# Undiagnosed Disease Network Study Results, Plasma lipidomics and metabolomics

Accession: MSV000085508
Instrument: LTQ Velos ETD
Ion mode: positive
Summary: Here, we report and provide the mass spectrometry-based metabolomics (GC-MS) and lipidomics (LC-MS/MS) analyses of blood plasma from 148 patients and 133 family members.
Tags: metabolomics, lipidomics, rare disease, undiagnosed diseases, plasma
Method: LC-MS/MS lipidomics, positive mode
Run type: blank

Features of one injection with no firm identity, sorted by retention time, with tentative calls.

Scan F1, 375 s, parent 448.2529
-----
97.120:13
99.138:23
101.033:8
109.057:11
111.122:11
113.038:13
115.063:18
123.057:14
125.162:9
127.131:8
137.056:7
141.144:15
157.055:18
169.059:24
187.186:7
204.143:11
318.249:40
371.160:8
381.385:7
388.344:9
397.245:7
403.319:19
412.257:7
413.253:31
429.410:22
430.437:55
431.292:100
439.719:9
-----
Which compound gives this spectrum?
Small ions: 113.038 C9H5+, 101.033 C3H5N2O2+.

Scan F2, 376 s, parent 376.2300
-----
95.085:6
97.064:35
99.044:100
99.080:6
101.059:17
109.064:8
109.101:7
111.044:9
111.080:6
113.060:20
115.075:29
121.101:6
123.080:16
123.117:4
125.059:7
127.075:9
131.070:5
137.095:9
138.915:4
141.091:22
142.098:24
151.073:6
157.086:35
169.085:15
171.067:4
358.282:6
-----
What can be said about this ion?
Tentative formulas, best first: C16H35NNaO7+, score 0.73; C18H34NO7+, score 0.27. Top candidate: [M+Na]+ of C16H35NO7. Assuming C16H35NNaO7+: fragments: 157.086 C8H13O3+, 141.091 C8H13O2+, 115.075 C6H11O2+, 113.060 C6H9O2+, 99.044 C5H7O2+, 97.064 C6H9O+.

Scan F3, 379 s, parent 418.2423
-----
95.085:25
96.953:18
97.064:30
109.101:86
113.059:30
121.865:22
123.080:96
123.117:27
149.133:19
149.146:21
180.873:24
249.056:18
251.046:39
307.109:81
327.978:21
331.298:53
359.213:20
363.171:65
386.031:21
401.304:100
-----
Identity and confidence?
Small ions: 149.133 C11H17+, 123.117 C9H15+, 109.101 C8H13+, 95.085 C7H11+.

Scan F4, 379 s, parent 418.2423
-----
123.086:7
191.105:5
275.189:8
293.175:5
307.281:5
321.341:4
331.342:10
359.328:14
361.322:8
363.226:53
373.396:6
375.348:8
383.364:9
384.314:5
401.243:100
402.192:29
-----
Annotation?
Tentative formulas, best first: C20H36NO8+, score 0.08.

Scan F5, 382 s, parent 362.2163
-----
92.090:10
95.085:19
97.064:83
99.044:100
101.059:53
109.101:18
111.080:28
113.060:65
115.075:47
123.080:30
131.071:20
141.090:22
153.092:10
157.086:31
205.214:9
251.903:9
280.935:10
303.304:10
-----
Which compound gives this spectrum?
Peaks explained: 99.044 C5H7O2+, 97.064 C6H9O+. Ion C17H32NO7+, likely [M+NH4]+ of C17H28O7; structure open. Estimated probability 0.79.

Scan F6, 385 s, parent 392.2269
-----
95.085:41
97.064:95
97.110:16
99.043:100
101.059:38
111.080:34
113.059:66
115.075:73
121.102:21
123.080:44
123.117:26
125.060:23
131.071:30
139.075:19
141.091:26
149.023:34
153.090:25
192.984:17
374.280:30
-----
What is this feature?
Peaks explained: 115.075 C6H11O2+, 113.059 C6H9O2+, 99.043 C5H7O2+, 97.064 C6H9O+. Best ion formula, uncertain: C18H34NO8+. Estimated probability 0.64.

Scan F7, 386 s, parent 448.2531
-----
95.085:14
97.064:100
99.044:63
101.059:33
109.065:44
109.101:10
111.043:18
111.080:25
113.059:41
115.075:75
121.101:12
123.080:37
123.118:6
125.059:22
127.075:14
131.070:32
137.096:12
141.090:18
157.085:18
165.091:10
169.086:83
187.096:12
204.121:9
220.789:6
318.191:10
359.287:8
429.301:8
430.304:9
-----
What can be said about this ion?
Best ion formula, uncertain: C21H38NO9+. Estimated probability 0.59.

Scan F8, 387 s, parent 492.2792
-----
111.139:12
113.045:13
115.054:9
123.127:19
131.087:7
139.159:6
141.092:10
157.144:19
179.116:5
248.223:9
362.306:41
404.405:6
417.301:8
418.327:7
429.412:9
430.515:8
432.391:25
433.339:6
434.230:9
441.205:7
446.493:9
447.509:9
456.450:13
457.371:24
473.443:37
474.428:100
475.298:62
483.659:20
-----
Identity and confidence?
Ion formula C23H42NO10+; adduct and structure open. A better scan would help confirm this.

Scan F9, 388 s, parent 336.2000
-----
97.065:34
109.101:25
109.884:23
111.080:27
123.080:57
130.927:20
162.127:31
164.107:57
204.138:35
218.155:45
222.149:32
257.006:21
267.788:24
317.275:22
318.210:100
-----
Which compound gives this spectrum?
Best ion formula, uncertain: C15H30NO7+. This ion alone may not settle the call. Estimated probability 0.76.

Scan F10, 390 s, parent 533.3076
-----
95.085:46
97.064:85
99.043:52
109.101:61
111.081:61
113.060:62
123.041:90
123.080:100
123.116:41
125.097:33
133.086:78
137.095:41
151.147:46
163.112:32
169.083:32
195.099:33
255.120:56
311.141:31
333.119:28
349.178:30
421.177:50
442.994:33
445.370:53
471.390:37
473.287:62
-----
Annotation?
Losses from the precursor: C2H4O2 to 473.287. Best ion formula, uncertain: C25H45N2O10+. This ion alone may not settle the call. Estimated probability 0.82.

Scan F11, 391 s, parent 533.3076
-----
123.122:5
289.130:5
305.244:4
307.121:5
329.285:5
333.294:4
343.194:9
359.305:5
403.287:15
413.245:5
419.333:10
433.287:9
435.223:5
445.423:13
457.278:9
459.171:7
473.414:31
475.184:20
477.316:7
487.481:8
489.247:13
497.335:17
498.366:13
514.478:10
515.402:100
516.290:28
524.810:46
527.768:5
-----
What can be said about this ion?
Best ion formula, uncertain: C25H45N2O10+. This ion alone may not settle the call.

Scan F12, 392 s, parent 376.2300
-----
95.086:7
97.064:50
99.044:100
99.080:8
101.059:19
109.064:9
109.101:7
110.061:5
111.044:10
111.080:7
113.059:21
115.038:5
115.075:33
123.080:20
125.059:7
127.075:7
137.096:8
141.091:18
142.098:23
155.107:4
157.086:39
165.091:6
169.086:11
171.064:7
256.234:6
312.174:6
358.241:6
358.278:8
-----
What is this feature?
Small ions: 109.101 C8H13+, 95.086 C7H11+. Tentative formulas, best first: C16H35NNaO7+, score 0.73; C18H34NO7+, score 0.26. Top candidate: [M+Na]+ of C16H35NO7.

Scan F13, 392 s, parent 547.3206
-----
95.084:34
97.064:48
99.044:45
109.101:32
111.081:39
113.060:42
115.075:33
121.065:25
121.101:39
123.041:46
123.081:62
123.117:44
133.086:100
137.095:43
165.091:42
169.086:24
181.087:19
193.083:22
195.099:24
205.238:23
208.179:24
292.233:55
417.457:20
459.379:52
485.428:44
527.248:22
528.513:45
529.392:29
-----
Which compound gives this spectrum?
Small ions: 123.117 C9H15+, 121.101 C9H13+, 109.101 C8H13+.

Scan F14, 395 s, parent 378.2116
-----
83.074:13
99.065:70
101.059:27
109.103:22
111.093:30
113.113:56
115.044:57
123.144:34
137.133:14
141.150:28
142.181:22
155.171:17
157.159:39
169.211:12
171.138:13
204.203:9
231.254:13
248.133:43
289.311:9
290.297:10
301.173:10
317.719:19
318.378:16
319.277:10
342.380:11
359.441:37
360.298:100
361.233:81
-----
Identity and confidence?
Small ions: 137.133 C10H17+, 99.065 C3H7N4+.

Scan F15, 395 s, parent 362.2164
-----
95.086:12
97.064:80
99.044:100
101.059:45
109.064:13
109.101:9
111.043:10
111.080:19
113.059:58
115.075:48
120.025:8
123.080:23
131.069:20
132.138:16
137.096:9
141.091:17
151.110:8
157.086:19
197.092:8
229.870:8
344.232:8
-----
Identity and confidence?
Ion C17H32NO7+, likely [M+NH4]+ of C17H28O7; structure open. Estimated probability 0.80.

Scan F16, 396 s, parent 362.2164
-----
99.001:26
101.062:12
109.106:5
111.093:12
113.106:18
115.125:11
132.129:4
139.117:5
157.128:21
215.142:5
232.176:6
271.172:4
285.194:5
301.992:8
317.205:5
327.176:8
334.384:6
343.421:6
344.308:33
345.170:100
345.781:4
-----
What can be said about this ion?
Ion formula C17H32NO7+; adduct and structure open. A better scan would help confirm this.

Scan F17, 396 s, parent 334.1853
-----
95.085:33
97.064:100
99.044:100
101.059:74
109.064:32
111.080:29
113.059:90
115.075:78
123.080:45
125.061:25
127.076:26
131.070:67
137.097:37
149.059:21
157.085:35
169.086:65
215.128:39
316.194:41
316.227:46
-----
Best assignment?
Ion C15H28NO7+, likely [M+NH4]+ of C15H24O7; structure open. A better scan would help confirm this. Estimated probability 0.75.

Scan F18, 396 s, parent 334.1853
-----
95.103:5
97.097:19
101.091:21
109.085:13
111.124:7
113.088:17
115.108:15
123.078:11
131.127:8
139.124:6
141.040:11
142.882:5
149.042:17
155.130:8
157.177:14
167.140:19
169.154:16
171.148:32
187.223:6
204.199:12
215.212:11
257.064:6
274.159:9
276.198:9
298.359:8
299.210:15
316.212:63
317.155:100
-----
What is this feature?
Best ion formula, uncertain: C15H28NO7+. A better scan would help confirm this.

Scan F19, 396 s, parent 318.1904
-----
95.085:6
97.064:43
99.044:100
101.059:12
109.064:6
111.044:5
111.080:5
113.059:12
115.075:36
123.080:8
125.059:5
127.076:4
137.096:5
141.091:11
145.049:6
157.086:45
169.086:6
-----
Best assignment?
Fragments: 157.086 C8H13O3+, 115.075 C6H11O2+, 99.044 C5H7O2+, 97.064 C6H9O+. Ion C15H28NO6+, likely [M+NH4]+ of C15H24O6; structure open. Estimated probability 0.87.
Chance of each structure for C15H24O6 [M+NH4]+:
CC=COC1C(C2COC(C)(C)O2)OC2OC(C)(C)OC21: 11%
other: 89%
